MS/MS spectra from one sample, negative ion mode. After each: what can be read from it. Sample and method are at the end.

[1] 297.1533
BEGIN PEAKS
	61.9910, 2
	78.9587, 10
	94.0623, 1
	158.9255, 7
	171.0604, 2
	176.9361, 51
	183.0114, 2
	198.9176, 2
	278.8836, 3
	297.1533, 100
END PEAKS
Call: Reads as inorganic or metal-containing ion. Estimated probability 0.80.

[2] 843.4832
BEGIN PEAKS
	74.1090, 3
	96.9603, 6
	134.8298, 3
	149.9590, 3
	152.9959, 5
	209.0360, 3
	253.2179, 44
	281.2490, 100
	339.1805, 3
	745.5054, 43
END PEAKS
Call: Tentatively the lipid PI 32:1 (C41H77O13P, [M+Cl]-). This ion alone may not settle the call. Estimated probability 0.66.
Peak assignments: 253.2179: C16H29O2-; 281.2490: C18H33O2-; 745.5054: C41H74ClO9- loss of H3PO4

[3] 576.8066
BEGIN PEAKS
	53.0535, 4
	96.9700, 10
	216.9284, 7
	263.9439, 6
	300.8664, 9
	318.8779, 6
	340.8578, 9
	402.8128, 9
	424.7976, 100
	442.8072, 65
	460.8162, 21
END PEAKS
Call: Reads as inorganic or metal-containing ion. Estimated probability 0.80.

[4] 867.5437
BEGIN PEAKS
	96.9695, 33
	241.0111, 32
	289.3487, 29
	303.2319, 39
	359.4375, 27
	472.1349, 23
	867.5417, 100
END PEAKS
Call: Probably PI O-38:6, C47H81O12P, as [M-H]-. Estimated probability 0.81.
Peak assignments: 96.9695: H2O4P-; 241.0111: C6H10O8P-; 303.2319: C20H31O2-; 867.5417: C47H80O12P- precursor

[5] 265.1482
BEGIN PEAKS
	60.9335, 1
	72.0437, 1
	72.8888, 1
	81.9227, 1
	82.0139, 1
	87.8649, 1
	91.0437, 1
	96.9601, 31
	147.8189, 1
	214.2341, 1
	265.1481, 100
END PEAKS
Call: Ion C12H25O4S-, likely [M-H]- of C12H26O4S; structure open. Class: Organic sulfuric acids and derivatives. A better scan would help confirm this. Estimated probability 0.71.
Candidates for C12H26O4S [M-H]-, with the chance of each: Dodecyl sulfate, CCCCCCCCCCCCOS(=O)(=O)O 0.23; none of these 0.77
Peak assignments: 96.9601: HO4S-; 265.1481: C12H25O4S- precursor

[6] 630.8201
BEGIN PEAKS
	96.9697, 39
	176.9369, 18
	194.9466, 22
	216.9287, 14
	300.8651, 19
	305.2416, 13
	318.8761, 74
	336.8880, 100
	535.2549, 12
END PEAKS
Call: Reads as inorganic or metal-containing ion. Estimated probability 0.80.

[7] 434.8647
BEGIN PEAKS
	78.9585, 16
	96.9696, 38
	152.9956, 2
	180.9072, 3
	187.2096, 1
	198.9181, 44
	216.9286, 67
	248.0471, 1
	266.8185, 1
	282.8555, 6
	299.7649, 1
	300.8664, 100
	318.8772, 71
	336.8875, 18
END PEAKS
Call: Reads as inorganic or metal-containing ion. Estimated probability 0.80.

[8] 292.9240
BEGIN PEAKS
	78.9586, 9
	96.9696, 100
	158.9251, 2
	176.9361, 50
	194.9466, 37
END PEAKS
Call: Reads as inorganic or metal-containing ion. Estimated probability 0.80.

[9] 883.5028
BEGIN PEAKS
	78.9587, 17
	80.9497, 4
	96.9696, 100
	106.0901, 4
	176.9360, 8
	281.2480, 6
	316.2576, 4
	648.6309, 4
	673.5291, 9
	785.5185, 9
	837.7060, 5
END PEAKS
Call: Ion formula probably C44H75F3O12P-.
Peak assignments: 78.9587: O3P-; 96.9696: H2O4P-; 281.2480: C18H33O2-; 785.5185: C44H72F3O8- loss of H3PO4

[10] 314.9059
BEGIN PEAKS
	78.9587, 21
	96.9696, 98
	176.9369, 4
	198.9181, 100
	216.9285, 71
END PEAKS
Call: Reads as inorganic or metal-containing ion. Estimated probability 0.80.

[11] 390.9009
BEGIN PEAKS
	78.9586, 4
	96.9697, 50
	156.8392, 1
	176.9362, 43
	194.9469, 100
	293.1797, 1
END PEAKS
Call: Reads as inorganic or metal-containing ion. Estimated probability 0.80.

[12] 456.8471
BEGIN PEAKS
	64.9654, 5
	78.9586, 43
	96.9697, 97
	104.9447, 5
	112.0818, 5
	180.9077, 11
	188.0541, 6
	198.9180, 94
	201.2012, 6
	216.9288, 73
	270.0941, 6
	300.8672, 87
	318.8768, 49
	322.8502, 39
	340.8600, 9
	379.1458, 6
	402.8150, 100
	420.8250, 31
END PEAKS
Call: Reads as inorganic or metal-containing ion. Estimated probability 0.80.

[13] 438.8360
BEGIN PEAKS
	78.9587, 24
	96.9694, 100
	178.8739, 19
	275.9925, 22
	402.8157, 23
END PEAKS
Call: Reads as inorganic or metal-containing ion. Estimated probability 0.65.

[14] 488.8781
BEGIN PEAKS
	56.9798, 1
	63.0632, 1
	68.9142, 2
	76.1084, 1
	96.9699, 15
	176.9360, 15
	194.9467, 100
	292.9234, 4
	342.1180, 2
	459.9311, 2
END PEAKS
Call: Reads as inorganic or metal-containing ion. Estimated probability 0.80.

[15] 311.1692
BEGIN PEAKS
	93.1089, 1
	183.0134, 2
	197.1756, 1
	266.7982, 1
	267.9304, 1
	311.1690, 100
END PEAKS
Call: Ion formula probably C17H27O3S-. A better scan would help confirm this.

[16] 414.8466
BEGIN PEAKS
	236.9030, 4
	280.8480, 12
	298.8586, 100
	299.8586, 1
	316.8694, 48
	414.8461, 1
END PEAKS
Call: Reads as inorganic or metal-containing ion. Estimated probability 0.80.

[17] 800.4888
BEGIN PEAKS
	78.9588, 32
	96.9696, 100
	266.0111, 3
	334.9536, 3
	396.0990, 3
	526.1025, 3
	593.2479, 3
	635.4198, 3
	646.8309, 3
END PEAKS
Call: Ion formula probably C45H71NO9P-. Estimated probability 0.56.
Peak assignments: 78.9588: O3P-; 96.9696: H2O4P-

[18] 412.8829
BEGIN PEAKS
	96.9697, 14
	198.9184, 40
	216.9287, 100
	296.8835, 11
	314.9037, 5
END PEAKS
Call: Reads as inorganic or metal-containing ion. Estimated probability 0.80.

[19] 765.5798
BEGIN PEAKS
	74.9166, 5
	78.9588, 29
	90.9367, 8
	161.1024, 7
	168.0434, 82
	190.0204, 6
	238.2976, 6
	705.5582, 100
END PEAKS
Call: Probably SM 34:0;O3, C39H81N2O7P, as [M+HCOO]-. Estimated probability 0.86.
Peak assignments: 78.9588: O3P-; 168.0434: C4H11NO4P-; 705.5582: C38H78N2O7P- loss of C2H4O2

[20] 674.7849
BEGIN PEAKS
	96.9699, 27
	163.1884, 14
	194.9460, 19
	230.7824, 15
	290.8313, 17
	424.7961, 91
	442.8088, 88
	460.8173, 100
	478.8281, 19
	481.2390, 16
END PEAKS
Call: Reads as inorganic or metal-containing ion. Estimated probability 0.80.

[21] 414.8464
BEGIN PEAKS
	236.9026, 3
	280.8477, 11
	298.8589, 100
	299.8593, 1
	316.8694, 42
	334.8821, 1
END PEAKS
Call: Reads as inorganic or metal-containing ion. Estimated probability 0.80.

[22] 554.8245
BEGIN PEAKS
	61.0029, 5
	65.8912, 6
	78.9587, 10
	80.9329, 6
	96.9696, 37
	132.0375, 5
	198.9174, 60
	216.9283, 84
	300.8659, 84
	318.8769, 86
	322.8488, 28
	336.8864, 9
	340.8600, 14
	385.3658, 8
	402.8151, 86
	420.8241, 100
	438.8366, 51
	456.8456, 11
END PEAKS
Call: Reads as inorganic or metal-containing ion. Estimated probability 0.80.

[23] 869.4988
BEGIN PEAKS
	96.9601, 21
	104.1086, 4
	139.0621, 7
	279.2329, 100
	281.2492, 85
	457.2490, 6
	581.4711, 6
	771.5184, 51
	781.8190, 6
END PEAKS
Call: Probably PI 34:2, C43H79O13P, as [M+Cl]-. This ion alone may not settle the call. Estimated probability 0.86.
Peak assignments: 139.0621: C4H11O5-; 279.2329: C18H31O2-; 281.2492: C18H33O2-; 457.2490: C21H43ClO6P-

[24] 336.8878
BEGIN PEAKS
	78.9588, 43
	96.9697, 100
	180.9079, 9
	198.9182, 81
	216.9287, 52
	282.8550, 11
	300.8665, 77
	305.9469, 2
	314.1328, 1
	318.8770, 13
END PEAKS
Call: Reads as inorganic or metal-containing ion. Estimated probability 0.80.

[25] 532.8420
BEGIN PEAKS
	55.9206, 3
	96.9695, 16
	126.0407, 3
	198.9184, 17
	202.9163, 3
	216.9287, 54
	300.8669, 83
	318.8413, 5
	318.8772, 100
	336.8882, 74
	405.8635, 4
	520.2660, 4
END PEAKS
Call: Reads as inorganic or metal-containing ion. Estimated probability 0.80.

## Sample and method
Source: Homo sapiens
Instrument: Thermo Q Exactive Orbitrap
Strain: LNCaP AI
Method: negative polarity, reversed-phase C18
Extract: butanol-methanol (1:1)
Material: LNCaP AI cells
Sample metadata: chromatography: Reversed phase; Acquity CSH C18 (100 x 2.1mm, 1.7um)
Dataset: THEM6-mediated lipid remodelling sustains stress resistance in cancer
